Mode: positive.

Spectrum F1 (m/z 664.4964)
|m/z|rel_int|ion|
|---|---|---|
|59.050|895|C3H7O+|
|81.070|75|C6H9+|
|87.044|126|C4H7O2+|
|109.101|120|C8H13+|
|117.091|214|C6H13O2+|
|123.116|72|C9H15+|
|133.101|125|C10H13+|
|147.118|78|C11H15+|
|173.133|422|C13H17+|
|255.211|322|C19H27+|
|273.221|224||
|301.216|1000||
|302.220|223||
|319.228|122|C20H31O3+|
Assignment: Tentative composition C33H71NNaO10+. This ion alone may not settle the call. RT 350 s.

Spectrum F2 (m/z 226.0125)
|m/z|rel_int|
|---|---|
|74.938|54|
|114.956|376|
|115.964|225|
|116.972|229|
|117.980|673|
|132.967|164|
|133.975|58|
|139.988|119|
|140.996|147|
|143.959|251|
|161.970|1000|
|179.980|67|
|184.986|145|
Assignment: Reads as inorganic or metal-containing ion. RT 375 s.

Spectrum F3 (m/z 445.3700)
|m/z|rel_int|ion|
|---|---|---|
|57.070|54|C4H9+|
|69.070|161|C5H9+|
|81.070|56|C6H9+|
|83.086|101|C6H11+|
|97.101|62|C7H13+|
|149.096|63|C10H13O+|
|164.083|162|C10H12O2+•|
|165.091|1000|C10H13O2+|
|166.094|72||
|191.107|60|C12H15O2+|
|203.107|60|C13H15O2+|
|205.122|155|C13H17O2+|
|427.358|81|C29H47O2+ (loss of H2O)|
|428.365|468|C29H48O2+•|
Assignment: C29H49O3+; most likely C29H48O3 as [M+H]+. No structure assigned. RT 352 s.
Possible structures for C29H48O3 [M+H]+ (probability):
  17% Cc1c(C)c2c(c(C)c1O)CC(=O)C(C)(CCCC(C)CCCC(C)CCCC(C)C)O2
  6% Cc1c(C)c2c(c(C)c1O)CCC(C)(CCCC(C)CCCC(C)CCCC1(C)CO1)O2 (in silico)
  77% not listed

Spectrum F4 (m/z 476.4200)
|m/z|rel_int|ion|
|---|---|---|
|81.070|85|C6H9+|
|89.060|66||
|95.085|91|C7H11+|
|109.102|54|C8H13+|
|123.117|60|C9H15+|
|147.091|263|C9H11N2+|
|148.076|1000|C9H10NO+|
|149.079|161||
|165.102|576|C9H13N2O+|
|309.325|205|C20H41N2+ (loss of C9H13NO2)|
|310.307|73||
|407.791|63||
|431.364|451|C27H47N2O2+ (loss of C2H7N)|
|432.368|55||
Assignment: C29H54N3O2+; most likely C29H50N2O2 as [M+NH4]+. No structure assigned. RT 354 s.
Possible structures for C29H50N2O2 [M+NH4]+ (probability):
  22% CCCCCCCCCCCCCCCCCCCC(=O)NCCNC(=O)c1ccccc1 (in silico)
  78% not listed

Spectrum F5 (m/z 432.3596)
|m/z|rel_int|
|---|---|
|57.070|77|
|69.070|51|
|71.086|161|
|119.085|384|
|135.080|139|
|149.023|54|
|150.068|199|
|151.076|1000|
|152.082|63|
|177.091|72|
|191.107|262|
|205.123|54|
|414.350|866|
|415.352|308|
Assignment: Precursor loses H2O to 414.350. Formula candidates: C26H46N3O2+ (82% of fragment height). If right, neutral C26H45N3O2, [M+H]+. Under C26H46N3O2+: assigned ions: 414.350 C26H44N3O+, 205.123 C13H17O2+, 191.107 C12H15O2+, 177.091 C11H13O2+, 152.082 C7H10N3O+, 151.076 C9H11O2+, 135.080 C9H11O+, 119.085 C9H11+, 71.086 C5H11+, 69.070 C5H9+, 57.070 C4H9+. RT 369 s.

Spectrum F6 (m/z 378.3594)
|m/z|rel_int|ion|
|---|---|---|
|57.070|492|C4H9+|
|71.086|327|C5H11+|
|73.029|287|C3H5O2+|
|85.101|188|C6H13+|
|89.060|1000||
|133.086|252||
|151.097|860|C6H15O4+|
|152.100|40||
|156.138|103|C9H18NO+|
|361.332|83|C21H45O4+ (loss of NH3)|
Assignment: Likely 2-[2-(2-pentadecoxyethoxy)ethoxy]ethanol, CCCCCCCCCCCCCCCOCCOCCOCCO or a close isomer (C21H44O4, [M+NH4]+). RT 349 s.
Possible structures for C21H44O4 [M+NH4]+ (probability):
  70% 2-[2-(2-pentadecoxyethoxy)ethoxy]ethanol, CCCCCCCCCCCCCCCOCCOCCOCCO
  30% not listed

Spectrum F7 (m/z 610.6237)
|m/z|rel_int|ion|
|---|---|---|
|74.097|184|C4H12N+|
|91.057|81||
|281.294|342|C18H37N2+|
|282.278|1000|C18H36NO+|
|283.283|81||
|285.009|75||
|299.062|57||
|299.304|292|C18H39N2O+|
|309.326|326|C20H41N2+|
|310.310|837|C20H40NO+|
|311.314|184||
|327.337|197|C20H43N2O+|
|355.069|136||
|565.570|297|C36H73N2O2+ (loss of C2H7N)|
Assignment: Tentative composition C38H80N3O2+. This ion alone may not settle the call. RT 366 s.

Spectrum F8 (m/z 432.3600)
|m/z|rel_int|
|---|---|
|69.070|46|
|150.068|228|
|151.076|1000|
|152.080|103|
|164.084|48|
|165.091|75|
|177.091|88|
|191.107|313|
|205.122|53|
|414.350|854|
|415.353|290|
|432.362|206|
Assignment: Precursor loses H2O to 414.350. Formula candidates: C26H46N3O2+ (92% of fragment height). If right, neutral C26H45N3O2, [M+H]+. Under C26H46N3O2+: main product ions: 414.350 C26H44N3O+, 205.122 C13H17O2+, 191.107 C12H15O2+, 177.091 C11H13O2+, 165.091 C10H13O2+, 151.076 C9H11O2+, 69.070 C5H9+. RT 349 s.

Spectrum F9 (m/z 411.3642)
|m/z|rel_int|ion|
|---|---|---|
|67.055|107|C5H7+|
|81.070|57|C6H9+|
|95.086|153|C7H11+|
|109.101|1000|C8H13+|
|110.105|52||
|111.081|168|C7H11O+|
|123.117|47|C9H15+|
|125.096|50|C8H13O+|
|133.101|197|C10H13+|
|151.112|48|C10H15O+|
|177.128|156|C12H17O+|
|185.133|92|C14H17+|
|289.253|94|C20H33O+ (loss of C9H14)|
|393.351|105|C29H45+ (loss of H2O)|
Assignment: Tentative composition C29H47O+. RT 361 s.

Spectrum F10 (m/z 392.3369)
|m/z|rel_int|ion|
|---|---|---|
|57.070|215|C4H9+|
|71.086|263|C5H11+|
|73.029|1000|C3H5O2+|
|85.101|131|C6H13+|
|89.060|297||
|133.086|47||
|149.024|244||
|151.097|382|C6H15O4+|
|179.092|62|C7H15O5+|
Assignment: C21H46NO5+; most likely C21H42O5 as [M+NH4]+. No structure assigned. RT 349 s.
Possible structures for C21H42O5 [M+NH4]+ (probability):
  17% CCCCCCCCCCCCCCOCCOCCOCCOC=O (in silico)
  83% not listed

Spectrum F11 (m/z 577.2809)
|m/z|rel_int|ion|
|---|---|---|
|59.050|63|C3H7O+|
|87.044|104|C4H7O2+|
|89.059|9||
|127.103|9||
|328.734|9||
|330.013|9||
|376.098|10|C25H14NO3+|
|431.224|32|C29H27N4+ (loss of C6H10O4)|
|445.236|15||
|446.240|9||
|459.255|15||
|503.244|30|C32H31N4O2+ (loss of C3H6O2)|
|504.250|35|C34H34NO3+ (loss of CH3N3O)|
|577.281|1000|C35H37N4O4+ (precursor)|
Assignment: Tentative composition C35H37N4O4+. RT 349 s.
Possible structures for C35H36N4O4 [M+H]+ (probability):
  13% C=CC1=C(C)C2=NC1=CC1=NC(=CC3=NC(=CC4=NC(=C2)C(C)=C4C)C(C)=C3CCC(=O)OC)C(CCC(=O)OC)=C1C (in silico)
  87% not listed

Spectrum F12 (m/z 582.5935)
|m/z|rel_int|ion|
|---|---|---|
|281.295|353|C18H37N2+|
|282.278|1000|C18H36NO+|
|283.282|185||
|299.305|279|C18H39N2O+|
|300.309|53||
|537.536|188|C34H69N2O2+ (loss of C2H7N)|
|538.538|76||
Assignment: Likely N-[2-(hexadecanoylamino)ethyl]octadecanamide, CCCCCCCCCCCCCCCCCC(=O)NCCNC(=O)CCCCCCCCCCCCCCC or a close isomer (C36H72N2O2, [M+NH4]+). RT 370 s.
Possible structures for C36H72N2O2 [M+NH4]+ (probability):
  72% N-[2-(hexadecanoylamino)ethyl]octadecanamide, CCCCCCCCCCCCCCCCCC(=O)NCCNC(=O)CCCCCCCCCCCCCCC
  28% not listed

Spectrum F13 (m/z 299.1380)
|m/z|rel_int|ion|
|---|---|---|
|89.060|34||
|145.101|18|C11H13+ (loss of C6H6N2O3)|
|211.123|21|C14H15N2+ (loss of C3H4O3)|
|212.132|33|C14H16N2+•|
|225.103|34|C14H13N2O+ (loss of C3H6O2)|
|226.109|20|C14H14N2O+•|
|239.118|29|C15H15N2O+ (loss of C2H4O2)|
|240.125|37|C15H16N2O+•|
|253.196|25||
|257.128|28|C15H17N2O2+ (loss of C2H2O)|
|271.144|134|C16H19N2O2+ (loss of CO)|
|272.149|31||
|284.116|30|C16H16N2O3+•|
|299.139|1000|C17H19N2O3+ (precursor)|
Assignment: C17H19N2O3+; most likely C17H18N2O3 as [M+H]+. No structure assigned. This scan alone may not settle the call. RT 356 s.

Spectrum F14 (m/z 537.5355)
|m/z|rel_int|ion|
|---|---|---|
|281.295|318|C18H37N2+|
|282.279|1000|C18H36NO+|
|283.282|176||
|299.305|230|C18H39N2O+|
|300.309|41||
|537.535|54|C34H69N2O2+ (precursor)|
Assignment: [M+H]+ of C34H68N2O2; a weak lead is N-[2-(hexadecanoylamino)ethyl]hexadecanamide, CCCCCCCCCCCCCCCC(=O)NCCNC(=O)CCCCCCCCCCCCCCC or something close to it. Likely class: Fatty Acyls. RT 363 s.
Possible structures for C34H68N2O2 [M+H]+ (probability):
  68% N-[2-(hexadecanoylamino)ethyl]hexadecanamide, CCCCCCCCCCCCCCCC(=O)NCCNC(=O)CCCCCCCCCCCCCCC
  32% not listed

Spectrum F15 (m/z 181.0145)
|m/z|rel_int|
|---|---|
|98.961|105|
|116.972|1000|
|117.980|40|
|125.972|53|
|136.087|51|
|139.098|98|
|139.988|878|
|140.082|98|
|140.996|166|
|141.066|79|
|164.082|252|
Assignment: Reads as nickel adduct ion (NiC6H9N3+). RT 376 s.

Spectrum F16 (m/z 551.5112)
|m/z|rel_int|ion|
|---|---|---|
|62.038|59||
|101.003|61||
|171.098|59||
|191.230|57||
|281.295|337|C18H37N2+|
|282.278|1000|C18H36NO+|
|283.283|86||
|295.274|547|C18H35N2O+|
|296.258|983|C18H34NO2+|
|297.261|122||
|299.305|154|C18H39N2O+|
|313.284|116|C18H37N2O2+|
|440.476|73||
|551.513|306|C34H67N2O3+ (precursor)|
Assignment: Tentative composition C34H67N2O3+. RT 373 s.

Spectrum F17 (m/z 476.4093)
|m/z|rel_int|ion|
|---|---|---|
|107.086|99|C8H11+|
|109.101|112|C8H13+|
|111.080|96|C7H11O+|
|133.101|87|C10H13+|
|285.257|192|C21H33+ (loss of C9H21NO3)|
|319.264|164|C21H35O2+ (loss of C9H19NO)|
|331.300|143|C23H39O+ (loss of C7H15NO2)|
|371.331|144|C26H43O+ (loss of C4H11NO2)|
|395.332|355|C28H43O+ (loss of C2H11NO2)|
|396.334|165||
|413.342|1000|C28H45O2+ (loss of C2H9NO)|
|414.345|300||
|431.353|976|C28H47O3+ (loss of C2H7N)|
|432.355|329||
Assignment: Tentative composition C30H54NO3+. RT 359 s.

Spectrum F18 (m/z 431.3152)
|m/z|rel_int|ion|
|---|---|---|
|81.070|63|C6H9+|
|109.101|44|C8H13+|
|119.086|313|C9H11+|
|135.080|126|C9H11O+|
|149.096|65|C10H13O+|
|151.075|176|C9H11O2+|
|163.111|46|C11H15O+|
|165.091|1000|C10H13O2+|
|166.095|131||
|191.107|145|C12H15O2+|
|203.107|46|C13H15O2+|
|205.123|183|C13H17O2+|
|413.379|46||
|414.349|168||
Assignment: C27H43O4+; most likely C27H42O4 as [M+H]+. No structure assigned. RT 364 s.
Possible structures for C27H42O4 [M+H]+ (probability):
  9% COC(=O)CCC(C)=CCCC(C)CCCC1(C)CCc2c(C)c(O)c(C)c(C)c2O1 (in silico)
  6% Cc1c(C)c2c(c(C)c1OCCC(=O)O)CCC(C)(C=CCC(C)CCCC(C)C)O2
  4% CCCCCCCC=CC1(C)CCc2c(C)c(OCCCCC(=O)O)c(C)c(C)c2O1
  81% not listed

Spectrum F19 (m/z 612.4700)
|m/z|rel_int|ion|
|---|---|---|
|57.070|230|C4H9+|
|71.086|275|C5H11+|
|73.029|891|C3H5O2+|
|85.101|262|C6H13+|
|89.060|1000|C4H9O2+|
|95.086|225|C7H11+|
|133.086|417|C6H13O3+|
|187.112|124|C13H15O+|
|282.277|111||
|283.283|278||
|310.311|281|C20H40NO+|
|311.313|285||
|315.197|107|C20H27O3+|
|447.347|109||
Assignment: Composition C31H66NO10+; not identified further. This scan alone may not settle the call. RT 346 s.

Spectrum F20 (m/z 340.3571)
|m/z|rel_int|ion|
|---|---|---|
|57.070|29|C4H9+|
|71.049|28|C4H7O+|
|88.076|137|C4H10NO+|
|106.921|29||
|160.186|28||
|211.233|26||
|290.729|31||
|340.357|1000|C22H46NO+ (precursor)|
Assignment: Tentative composition C22H46NO+. RT 371 s.
Possible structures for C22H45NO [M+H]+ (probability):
  17% Docosanamide, CCCCCCCCCCCCCCCCCCCCCC(N)=O
  9% N-octadecylbutanamide, CCCCCCCCCCCCCCCCCCNC(=O)CCC
  7% 4-octadecylmorpholine, CCCCCCCCCCCCCCCCCCN1CCOCC1
  3% 4-(16-methylheptadecyl)morpholine, CC(C)CCCCCCCCCCCCCCCN1CCOCC1
  64% not listed

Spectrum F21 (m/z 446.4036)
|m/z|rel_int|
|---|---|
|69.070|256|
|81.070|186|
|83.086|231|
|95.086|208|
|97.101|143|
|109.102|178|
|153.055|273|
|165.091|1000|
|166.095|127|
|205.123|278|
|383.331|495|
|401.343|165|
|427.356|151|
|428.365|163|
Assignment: Low-mass fragments fit 109.102 C8H13+, 97.101 C7H13+, 95.086 C7H11+, 83.086 C6H11+, 81.070 C6H9+, 69.070 C5H9+. RT 351 s.

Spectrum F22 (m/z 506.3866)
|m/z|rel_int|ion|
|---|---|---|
|69.070|78|C5H9+|
|71.086|88|C5H11+|
|81.070|88|C6H9+|
|95.085|93|C7H11+|
|97.101|73|C7H13+|
|109.102|96|C8H13+|
|135.118|75|C10H15+|
|151.076|121|C9H11O2+|
|165.056|73||
|167.070|1000|C9H11O3+|
|207.101|220|C12H15O3+|
|415.322|296|C27H43O3+ (loss of C3H9NO2)|
|443.316|698|C28H43O4+ (loss of C2H9NO)|
|444.316|278||
Assignment: Tentative composition C30H52NO5+. RT 359 s.

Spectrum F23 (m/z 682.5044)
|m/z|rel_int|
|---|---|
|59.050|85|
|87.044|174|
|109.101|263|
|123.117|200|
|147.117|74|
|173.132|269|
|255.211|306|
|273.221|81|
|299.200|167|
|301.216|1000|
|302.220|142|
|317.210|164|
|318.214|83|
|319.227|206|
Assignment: Formula candidates: C42H68NO6+ (91% of fragment height). Under C42H68NO6+: assigned ions: 319.227 C20H31O3+, 317.210 C20H29O3+, 301.216 C20H29O2+, 299.200 C20H27O2+, 273.221 C19H29O+, 255.211 C19H27+, 173.132 C13H17+, 147.117 C11H15+, 123.117 C9H15+, 109.101 C8H13+, 87.044 C4H7O2+, 59.050 C3H7O+. RT 352 s.

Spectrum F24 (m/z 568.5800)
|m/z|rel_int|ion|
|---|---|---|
|281.295|344|C18H37N2+|
|282.278|1000|C18H36NO+|
|283.283|183||
|299.305|309|C18H39N2O+|
|300.309|42||
|537.535|230|C34H69N2O2+ (loss of CH5N)|
|538.538|94||
Assignment: [M+NH4]+ of C35H70N2O2; a weak lead is N-[2-(hexadecanoylamino)ethyl]heptadecanamide, CCCCCCCCCCCCCCCCC(=O)NCCNC(=O)CCCCCCCCCCCCCCC or something close to it. RT 366 s.
Possible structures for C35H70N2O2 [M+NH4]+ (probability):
  60% N-[2-(hexadecanoylamino)ethyl]heptadecanamide, CCCCCCCCCCCCCCCCC(=O)NCCNC(=O)CCCCCCCCCCCCCCC
  40% not listed

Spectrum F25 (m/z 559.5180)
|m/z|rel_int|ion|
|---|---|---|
|165.091|1000|C10H13O2+|
|166.095|141||
|559.518|565|C34H68N2NaO2+ (precursor)|
Assignment: [M+Na]+ of C34H68N2O2; a weak lead is N-[2-(hexadecanoylamino)ethyl]hexadecanamide, CCCCCCCCCCCCCCCC(=O)NCCNC(=O)CCCCCCCCCCCCCCC or something close to it. Likely class: Fatty Acyls. This ion alone may not settle the call. RT 364 s.

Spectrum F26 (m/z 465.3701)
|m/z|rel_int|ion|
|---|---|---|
|57.070|59|C4H9+|
|71.086|64|C5H11+|
|73.029|152|C3H5O2+|
|81.070|51|C6H9+|
|85.102|51|C6H13+|
|89.060|309||
|95.086|47|C7H11+|
|133.086|244||
|165.091|205|C10H13O2+|
|166.095|176||
|175.110|64|C10H16NaO+|
|239.149|156||
|313.250|169|C20H34NaO+ (loss of C10H16O)|
|465.370|1000|C30H50NaO2+ (precursor)|
Assignment: C30H50NaO2+; most likely C30H50O2 as [M+Na]+. No structure assigned. This ion alone may not settle the call. RT 350 s.

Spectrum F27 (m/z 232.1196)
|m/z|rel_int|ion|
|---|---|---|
|82.065|41|C5H8N+ (loss of C6H6N4O)|
|83.061|459|C4H7N2+ (loss of C7H7N3O)|
|107.060|168|C6H7N2+ (loss of C5H7N3O)|
|130.025|122||
|148.087|268|C8H10N3+ (loss of C3H4N2O)|
|149.071|59|C8H9N2O+ (loss of C3H5N3)|
|150.066|1000|C7H8N3O+ (loss of C4H6N2)|
|151.070|73||
|173.031|65||
|190.097|60|C10H12N3O+ (loss of CH2N2)|
|232.120|438|C11H14N5O+ (precursor)|
Assignment: C11H14N5O+; most likely C11H13N5O as [M+H]+. No structure assigned. RT 351 s.

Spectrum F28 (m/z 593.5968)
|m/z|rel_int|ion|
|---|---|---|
|309.326|281|C20H41N2+|
|310.309|1000|C20H40NO+|
|311.313|191||
|327.337|241|C20H43N2O+|
|593.597|42|C38H77N2O2+ (precursor)|
Assignment: Likely CCCCCCCCCCCCCCCCCC(=O)NCCNC(=O)CCCCCCCCCCCCCCCCC or a close isomer (C38H76N2O2, [M+H]+). Likely class: Fatty Acyls. RT 351 s.
Possible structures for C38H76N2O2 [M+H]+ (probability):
  75% CCCCCCCCCCCCCCCCCC(=O)NCCNC(=O)CCCCCCCCCCCCCCCCC
  25% not listed

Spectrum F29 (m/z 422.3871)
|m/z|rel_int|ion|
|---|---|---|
|57.070|340|C4H9+|
|71.086|312|C5H11+|
|73.029|83|C3H5O2+|
|85.101|192|C6H13+|
|89.060|1000||
|107.070|66|C4H11O3+|
|109.101|60|C8H13+|
|133.086|373||
|140.071|62||
|151.097|66|C6H15O4+|
|177.112|88||
|195.123|536|C8H19O5+|
|405.357|214|C23H49O5+ (loss of NH3)|
|406.361|66||
Assignment: Tentative composition C23H52NO5+. This scan alone may not settle the call. RT 348 s.
Possible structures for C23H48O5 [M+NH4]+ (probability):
  30% 2-[2-[2-(2-pentadecoxyethoxy)ethoxy]ethoxy]ethanol, CCCCCCCCCCCCCCCOCCOCCOCCOCCO
  70% not listed

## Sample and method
Sample origin: Rattus norvegicus
MS platform: Q Exactive
Preparation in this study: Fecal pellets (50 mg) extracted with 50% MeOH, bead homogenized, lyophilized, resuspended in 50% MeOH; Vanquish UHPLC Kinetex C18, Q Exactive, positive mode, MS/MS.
Material: feces
Dataset: ONR RatStudy
Keywords: Sleep Deprivation
